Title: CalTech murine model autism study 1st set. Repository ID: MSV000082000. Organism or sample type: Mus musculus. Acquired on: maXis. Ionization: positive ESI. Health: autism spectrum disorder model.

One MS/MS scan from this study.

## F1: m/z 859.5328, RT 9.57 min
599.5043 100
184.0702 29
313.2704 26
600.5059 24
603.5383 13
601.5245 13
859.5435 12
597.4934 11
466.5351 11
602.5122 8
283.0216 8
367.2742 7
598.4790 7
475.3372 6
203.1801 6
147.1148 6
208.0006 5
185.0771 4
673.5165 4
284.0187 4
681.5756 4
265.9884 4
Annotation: Likely formula C45H79O13P ([M+H]+, ion C45H80O13P+).
Peaks: 673.5165 C38H74O7P+ (C7H6O6 lost); 599.5043 C39H67O4+; 475.3372 C29H47O5+; 313.2704 C19H37O3+
